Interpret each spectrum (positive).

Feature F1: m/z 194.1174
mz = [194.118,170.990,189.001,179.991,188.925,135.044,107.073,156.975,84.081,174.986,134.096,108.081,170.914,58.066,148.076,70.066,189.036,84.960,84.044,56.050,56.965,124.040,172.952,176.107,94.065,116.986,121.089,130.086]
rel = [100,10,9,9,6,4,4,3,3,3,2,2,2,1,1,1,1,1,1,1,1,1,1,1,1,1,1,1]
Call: Ion formula probably C11H16NO2+. Retention time: 0.3 min.

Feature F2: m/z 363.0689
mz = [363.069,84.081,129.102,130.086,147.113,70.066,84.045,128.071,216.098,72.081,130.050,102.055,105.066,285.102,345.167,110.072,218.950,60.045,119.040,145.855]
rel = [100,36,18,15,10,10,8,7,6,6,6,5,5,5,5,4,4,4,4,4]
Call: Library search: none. Tentative formulas, best first: C11H16N4O8P+ 0.08. By mass alone: 147.113 C6H15N2O2+, 130.086 C6H12NO2+, 130.050 C5H8NO3+, 129.102 C6H13N2O+, 128.071 C6H10NO2+, 110.072 C5H8N3+, 105.066 C3H9N2O2+, 102.055 C4H8NO2+, 84.081 C5H10N+, 84.045 C4H6NO+, 72.081 C4H10N+, 70.066 C4H8N+, 60.045 C2H6NO+. Retention time: 0.3 min.

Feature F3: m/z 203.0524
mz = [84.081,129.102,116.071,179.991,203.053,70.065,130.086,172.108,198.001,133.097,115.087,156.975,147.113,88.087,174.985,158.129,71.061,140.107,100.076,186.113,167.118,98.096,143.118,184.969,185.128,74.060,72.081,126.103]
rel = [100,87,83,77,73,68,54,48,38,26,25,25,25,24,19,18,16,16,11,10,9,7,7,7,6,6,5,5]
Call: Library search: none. No formula scored well. By mass alone: 71.061 C3H7N2+. Retention time: 0.3 min.

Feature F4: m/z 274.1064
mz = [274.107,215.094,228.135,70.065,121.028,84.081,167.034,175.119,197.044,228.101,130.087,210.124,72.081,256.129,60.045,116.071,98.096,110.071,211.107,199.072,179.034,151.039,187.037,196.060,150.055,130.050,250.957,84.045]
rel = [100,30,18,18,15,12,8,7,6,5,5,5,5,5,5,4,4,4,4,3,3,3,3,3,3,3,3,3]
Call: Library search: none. No formula scored well. Mass differences fit CH2O2 to 228.101, C6H6 to 196.060. By mass alone: 130.087 C6H12NO2+, 130.050 C5H8NO3+, 116.071 C5H10NO2+, 110.071 C5H8N3+, 98.096 C6H12N+, 84.081 C5H10N+, 84.045 C4H6NO+, 72.081 C4H10N+, 70.065 C4H8N+, 60.045 C2H6NO+. Retention time: 0.3 min.

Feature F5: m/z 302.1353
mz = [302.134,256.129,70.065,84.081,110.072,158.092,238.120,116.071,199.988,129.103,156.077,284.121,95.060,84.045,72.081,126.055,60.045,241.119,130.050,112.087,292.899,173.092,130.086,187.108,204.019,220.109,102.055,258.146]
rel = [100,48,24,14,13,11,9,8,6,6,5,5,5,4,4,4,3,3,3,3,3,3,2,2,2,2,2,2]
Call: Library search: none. Tentative formulas, best first: C12H20N3O6+ 0.23. Mass differences fit CH2O2 to 256.129, CH2O2 + H2O to 238.120, C6H10O4 to 156.077. By mass alone: 173.092 C7H13N2O3+, 158.092 C6H12N3O2+, 156.077 C6H10N3O2+, 130.086 C6H12NO2+, 130.050 C5H8NO3+, 129.103 C6H13N2O+, 126.055 C6H8NO2+, 116.071 C5H10NO2+, 112.087 C5H10N3+, 110.072 C5H8N3+, 95.060 C5H7N2+, 84.081 C5H10N+, 84.045 C4H6NO+, 72.081 C4H10N+, 70.065 C4H8N+, 60.045 C2H6NO+. Retention time: 0.3 min.

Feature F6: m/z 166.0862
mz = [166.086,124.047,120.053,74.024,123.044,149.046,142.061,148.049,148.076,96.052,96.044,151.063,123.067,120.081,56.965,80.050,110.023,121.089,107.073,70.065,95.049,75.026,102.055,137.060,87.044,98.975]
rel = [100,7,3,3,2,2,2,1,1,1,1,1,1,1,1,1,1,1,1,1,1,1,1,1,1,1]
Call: Composition C9H12NO2+; not identified further. Retention time: 0.3 min.

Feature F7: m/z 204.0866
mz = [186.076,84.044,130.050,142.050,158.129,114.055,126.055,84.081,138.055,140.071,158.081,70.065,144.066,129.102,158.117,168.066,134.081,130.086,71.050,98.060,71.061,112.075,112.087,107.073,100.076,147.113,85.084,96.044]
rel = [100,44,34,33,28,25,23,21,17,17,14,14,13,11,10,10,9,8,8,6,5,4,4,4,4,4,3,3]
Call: Likely formula C8H13NO5 ([M+H]+, ion C8H14NO5+). Class: Carboxylic acids and derivatives. (p = 0.82). Retention time: 0.4 min.
Peaks: 186.076 = C8H12NO4+ (H2O lost); 168.066 = C8H10NO3+ (2 H2O lost); 158.081 = C7H12NO3+ (CH2O2 lost); 144.066 = C6H10NO3+ (C2H4O2 lost); 142.050 = C6H8NO3+ (C2H6O2 lost); 140.071 = C7H10NO2+ (CH2O2 + H2O lost); 138.055 = C7H8NO2+ (CH6O3 lost); 134.081 = C5H12NO3+ (C3H2O2 lost); 130.086 = C6H12NO2+ (C2H2O3 lost); 130.050 = C5H8NO3+ (C3H6O2 lost); 126.055 = C6H8NO2+ (C2H6O3 lost); 114.055 = C5H8NO2+ (C3H6O3 lost); 112.075 = C6H10NO+ (C2H4O4 lost); 98.060 = C5H8NO+; 84.081 = C5H10N+; 84.044 = C4H6NO+; 71.050 = C4H7O+; 70.065 = C4H8N+

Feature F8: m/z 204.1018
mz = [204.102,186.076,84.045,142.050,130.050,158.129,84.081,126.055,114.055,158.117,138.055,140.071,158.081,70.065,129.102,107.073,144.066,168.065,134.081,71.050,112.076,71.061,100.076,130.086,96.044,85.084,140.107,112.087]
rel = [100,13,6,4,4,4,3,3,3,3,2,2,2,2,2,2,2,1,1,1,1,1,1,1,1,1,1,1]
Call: Ion formula probably C12H14NO2+. Retention time: 0.4 min.

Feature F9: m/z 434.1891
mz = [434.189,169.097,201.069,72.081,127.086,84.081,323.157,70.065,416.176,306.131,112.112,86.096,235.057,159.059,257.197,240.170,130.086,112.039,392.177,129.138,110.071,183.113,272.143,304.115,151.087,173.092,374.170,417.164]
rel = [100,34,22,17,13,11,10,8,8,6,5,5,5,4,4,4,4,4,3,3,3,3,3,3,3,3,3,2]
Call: Likely formula C17H31N5O4S2 ([M+H]+, ion C17H32N5O4S2+). (p = 0.85). Retention time: 0.4 min.
Peaks: 434.189 = precursor; 392.177 = C15H30N5O3S2+ (C2H2O lost); 323.157 = C12H27N4O2S2+; 306.131 = C12H24N3O2S2+; 304.115 = C12H22N3O2S2+; 272.143 = C12H22N3O2S+; 257.197 = C12H25N4O2+; 240.170 = C12H22N3O2+; 235.057 = C8H15N2O2S2+; 183.113 = C9H15N2O2+; 173.092 = C7H13N2O3+; 169.097 = C8H13N2O2+; 159.059 = C6H11N2OS+; 151.087 = C8H11N2O+; 130.086 = C6H12NO2+; 129.138 = C7H17N2+; 127.086 = C6H11N2O+; 112.112 = C7H14N+; 112.039 = C5H6NO2+; 110.071 = C5H8N3+; 86.096 = C5H12N+; 84.081 = C5H10N+; 72.081 = C4H10N+; 70.065 = C4H8N+

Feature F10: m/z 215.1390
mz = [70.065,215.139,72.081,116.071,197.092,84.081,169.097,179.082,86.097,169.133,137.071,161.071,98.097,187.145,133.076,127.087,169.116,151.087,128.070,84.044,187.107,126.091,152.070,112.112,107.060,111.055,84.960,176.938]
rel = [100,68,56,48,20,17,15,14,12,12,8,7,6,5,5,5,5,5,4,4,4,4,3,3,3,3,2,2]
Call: Tentatively Valylproline, CC(C)C(N)C(=O)N1CCCC1C(=O)O or a related isomer (C10H18N2O3, [M+H]+). This scan alone may not settle the call. (p = 0.59). Retention time: 0.4 min.
Candidates for C10H18N2O3 [M+H]+, with the chance of each: Valylproline, CC(C)C(N)C(=O)N1CCCC1C(=O)O 0.59; not listed 0.41
Peaks: 215.139 = precursor; 187.145 = C9H19N2O2+ (CO lost); 169.133 = C9H17N2O+ (CH2O2 lost); 169.097 = C8H13N2O2+ (C2H6O lost); 151.087 = C8H11N2O+ (C2H8O2 lost); 137.071 = C7H9N2O+ (C3H10O2 lost); 133.076 = C8H9N2+ (C2H10O3 lost); 128.070 = C6H10NO2+ (C4H9NO lost); 127.087 = C6H11N2O+ (C4H8O2 lost); 116.071 = C5H10NO2+ (C5H9NO lost); 98.097 = C6H12N+; 86.097 = C5H12N+; 84.081 = C5H10N+; 72.081 = C4H10N+; 70.065 = C4H8N+

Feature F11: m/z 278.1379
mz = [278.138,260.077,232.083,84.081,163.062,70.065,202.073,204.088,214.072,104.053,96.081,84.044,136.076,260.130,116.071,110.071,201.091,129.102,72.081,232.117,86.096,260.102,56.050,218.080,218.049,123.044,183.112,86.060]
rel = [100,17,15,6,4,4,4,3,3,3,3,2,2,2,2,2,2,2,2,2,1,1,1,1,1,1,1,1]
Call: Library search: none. No formula scored well. By mass alone: 136.076 C8H10NO+, 129.102 C6H13N2O+, 123.044 C7H7O2+, 116.071 C5H10NO2+, 110.071 C5H8N3+, 96.081 C6H10N+, 86.096 C5H12N+, 86.060 C4H8NO+, 84.081 C5H10N+, 84.044 C4H6NO+, 72.081 C4H10N+, 70.065 C4H8N+, 56.050 C3H6N+. Retention time: 0.4 min.

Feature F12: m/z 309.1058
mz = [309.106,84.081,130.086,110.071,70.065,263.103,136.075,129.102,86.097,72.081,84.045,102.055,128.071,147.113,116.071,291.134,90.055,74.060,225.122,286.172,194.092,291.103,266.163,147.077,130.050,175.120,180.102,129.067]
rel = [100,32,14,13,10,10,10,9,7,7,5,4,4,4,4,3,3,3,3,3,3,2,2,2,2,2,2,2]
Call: Ion formula probably C12H18N2NaO6+. This ion alone may not settle the call. (p = 0.76). Retention time: 0.4 min.
Peaks: 309.106 = precursor; 180.102 = C10H14NO2+; 175.120 = C9H16N2Na+; 147.113 = C6H15N2O2+; 147.077 = C5H11N2O3+; 136.075 = C8H10NO+; 130.086 = C6H12NO2+; 130.050 = C5H8NO3+; 129.102 = C6H13N2O+; 128.071 = C6H10NO2+; 116.071 = C5H10NO2+; 102.055 = C4H8NO2+; 90.055 = C3H8NO2+; 86.097 = C5H12N+; 84.081 = C5H10N+; 84.045 = C4H6NO+; 74.060 = C3H8NO+; 72.081 = C4H10N+; 70.065 = C4H8N+

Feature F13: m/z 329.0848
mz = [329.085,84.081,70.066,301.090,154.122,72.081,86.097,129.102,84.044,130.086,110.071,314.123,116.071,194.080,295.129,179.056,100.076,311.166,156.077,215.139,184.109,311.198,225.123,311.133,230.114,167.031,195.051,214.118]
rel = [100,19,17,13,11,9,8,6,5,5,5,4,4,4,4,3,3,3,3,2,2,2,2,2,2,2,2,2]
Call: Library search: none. No formula scored well. Mass differences fit CO to 301.090, C6H10O5 to 167.031. By mass alone: 156.077 C6H10N3O2+, 116.071 C5H10NO2+, 110.071 C5H8N3+, 100.076 C5H10NO+, 86.097 C5H12N+, 84.081 C5H10N+, 84.044 C4H6NO+, 72.081 C4H10N+, 70.066 C4H8N+. Retention time: 0.4 min.

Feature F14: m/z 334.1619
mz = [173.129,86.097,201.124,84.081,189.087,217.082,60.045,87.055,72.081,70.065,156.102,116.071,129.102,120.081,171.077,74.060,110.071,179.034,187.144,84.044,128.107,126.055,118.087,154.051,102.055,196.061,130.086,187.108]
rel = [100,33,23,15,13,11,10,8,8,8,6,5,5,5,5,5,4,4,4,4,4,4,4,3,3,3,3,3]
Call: Likely formula C13H23N3O7 ([M+H]+, ion C13H24N3O7+). (p = 0.96). Retention time: 0.4 min.
Candidates for C13H23N3O7 [M+H]+, with the chance of each: Ser-Leu-Asp, CC(C)CC(NC(=O)C(N)CO)C(=O)NC(CC(=O)O)C(=O)O 0.11; Ser-Ile-Asp, CCC(C)C(NC(=O)C(N)CO)C(=O)NC(CC(=O)O)C(=O)O 0.03; not listed 0.86
Peaks: 217.082 = C8H13N2O5+; 201.124 = C9H17N2O3+; 189.087 = C7H13N2O4+; 179.034 = C9H7O4+; 173.129 = C8H17N2O2+; 171.077 = C7H11N2O3+; 156.102 = C8H14NO2+; 129.102 = C6H13N2O+; 120.081 = C8H10N+; 116.071 = C5H10NO2+; 110.071 = C5H8N3+; 87.055 = C3H7N2O+; 86.097 = C5H12N+; 84.081 = C5H10N+; 74.060 = C3H8NO+; 72.081 = C4H10N+; 70.065 = C4H8N+; 60.045 = C2H6NO+

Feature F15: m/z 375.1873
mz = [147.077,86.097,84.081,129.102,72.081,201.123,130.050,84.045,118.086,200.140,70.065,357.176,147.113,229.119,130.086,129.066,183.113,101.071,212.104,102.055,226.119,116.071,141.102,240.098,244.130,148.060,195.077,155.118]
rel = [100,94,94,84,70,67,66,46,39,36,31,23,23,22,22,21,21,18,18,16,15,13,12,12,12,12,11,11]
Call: Tentatively Asp-Leu-Gln, CC(C)CC(NC(=O)C(N)CC(=O)O)C(=O)NC(CCC(N)=O)C(=O)O or a related isomer (C15H26N4O7, [M+H]+). (p = 0.51). Retention time: 0.5 min.
Peaks: 357.176 = C15H25N4O6+ (H2O lost); 244.130 = C10H18N3O4+; 240.098 = C10H14N3O4+; 229.119 = C10H17N2O4+; 226.119 = C10H16N3O3+; 212.104 = C11H16O4+•; 201.123 = C9H17N2O3+; 200.140 = C9H18N3O2+; 195.077 = C9H11N2O3+; 183.113 = C9H15N2O2+; 155.118 = C8H15N2O+; 148.060 = C5H10NO4+; 147.113 = C6H15N2O2+; 147.077 = C5H11N2O3+; 141.102 = C7H13N2O+; 130.086 = C6H12NO2+; 130.050 = C5H8NO3+; 129.102 = C6H13N2O+; 129.066 = C5H9N2O2+; 118.086 = C5H12NO2+; 116.071 = C5H10NO2+; 102.055 = C4H8NO2+; 101.071 = C4H9N2O+; 86.097 = C5H12N+; 84.081 = C5H10N+; 84.045 = C4H6NO+; 72.081 = C4H10N+; 70.065 = C4H8N+

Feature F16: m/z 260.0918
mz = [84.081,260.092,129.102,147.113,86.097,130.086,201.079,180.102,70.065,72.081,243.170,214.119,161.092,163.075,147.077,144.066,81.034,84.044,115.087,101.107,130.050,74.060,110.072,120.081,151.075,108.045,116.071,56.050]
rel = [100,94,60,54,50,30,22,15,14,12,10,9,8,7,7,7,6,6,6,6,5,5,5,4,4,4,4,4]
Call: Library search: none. No formula scored well. By mass alone: 129.102 C6H13N2O+, 115.087 C5H11N2O+, 101.107 C5H13N2+, 84.044 C4H6NO+, 81.034 C5H5O+, 72.081 C4H10N+, 70.065 C4H8N+. Retention time: 0.5 min.

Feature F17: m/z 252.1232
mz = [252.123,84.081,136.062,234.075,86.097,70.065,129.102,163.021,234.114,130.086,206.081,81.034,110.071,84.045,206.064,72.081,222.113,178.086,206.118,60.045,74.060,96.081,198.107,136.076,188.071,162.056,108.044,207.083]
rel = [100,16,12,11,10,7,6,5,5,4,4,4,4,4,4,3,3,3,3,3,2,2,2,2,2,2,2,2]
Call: Ion formula probably C13H18NO4+. (p = 0.78). Retention time: 0.5 min.
Peaks: 252.123 = precursor; 222.113 = C12H16NO3+ (CH2O lost); 206.118 = C12H16NO2+ (CH2O2 lost); 206.081 = C11H12NO3+ (C2H6O lost); 188.071 = C11H10NO2+ (C2H8O2 lost); 178.086 = C10H12NO2+ (C3H6O2 lost); 162.056 = C9H8NO2+ (C4H10O2 lost); 136.076 = C8H10NO+; 130.086 = C6H12NO2+; 108.044 = C6H6NO+; 96.081 = C6H10N+; 86.097 = C5H12N+; 84.081 = C5H10N+; 84.045 = C4H6NO+; 81.034 = C5H5O+; 74.060 = C3H8NO+; 72.081 = C4H10N+; 70.065 = C4H8N+; 60.045 = C2H6NO+

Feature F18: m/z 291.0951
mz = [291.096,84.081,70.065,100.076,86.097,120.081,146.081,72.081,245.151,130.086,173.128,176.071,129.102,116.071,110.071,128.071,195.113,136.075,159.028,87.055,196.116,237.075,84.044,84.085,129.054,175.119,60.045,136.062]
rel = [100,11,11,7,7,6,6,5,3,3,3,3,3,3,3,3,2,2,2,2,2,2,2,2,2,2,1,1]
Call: Ion formula probably C12H16N2NaO5+. (p = 0.53). Retention time: 0.5 min.
Peaks: 291.096 = precursor; 237.075 = C12H13O5+ (H3N2Na lost); 195.113 = C10H15N2O2+ (C2HNaO3 lost); 176.071 = C10H10NO2+; 159.028 = C6H7O5+; 146.081 = C6H12NO3+; 136.075 = C8H10NO+; 136.062 = C7H8N2O+•; 130.086 = C6H12NO2+; 129.102 = C6H13N2O+; 129.054 = C6H9O3+; 128.071 = C6H10NO2+; 120.081 = C8H10N+; 116.071 = C5H10NO2+; 100.076 = C5H10NO+; 87.055 = C3H7N2O+; 86.097 = C5H12N+; 84.081 = C5H10N+; 84.044 = C4H6NO+; 72.081 = C4H10N+; 70.065 = C4H8N+; 60.045 = C2H6NO+

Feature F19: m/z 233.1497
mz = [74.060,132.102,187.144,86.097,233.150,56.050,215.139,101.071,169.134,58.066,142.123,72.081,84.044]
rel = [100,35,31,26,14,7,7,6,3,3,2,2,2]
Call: Likely formula C10H20N2O4 ([M+H]+, ion C10H21N2O4+). (p = 0.99). Retention time: 0.5 min.
Candidates for C10H20N2O4 [M+H]+, with the chance of each: Threonylleucine, CC(C)CC(NC(=O)C(N)C(C)O)C(=O)O 0.30; Thr-Ile, CCC(C)C(NC(=O)C(N)C(C)O)C(=O)O 0.10; not listed 0.60
Peaks: 233.150 = precursor; 215.139 = C10H19N2O3+ (H2O lost); 187.144 = C9H19N2O2+ (CH2O2 lost); 132.102 = C6H14NO2+; 101.071 = C4H9N2O+; 86.097 = C5H12N+; 74.060 = C3H8NO+; 56.050 = C3H6N+

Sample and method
Organism or sample type: Homo sapiens
MS platform: Q Exactive
Study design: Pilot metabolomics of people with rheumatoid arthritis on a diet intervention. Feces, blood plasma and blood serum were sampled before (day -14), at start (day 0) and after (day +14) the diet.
Material: feces
Treatment: Rox diet
Clinical group: rheumatoid arthritis
Time: day 0 of diet
Data set: Pilot Data - Human Rheumatoid arthritis
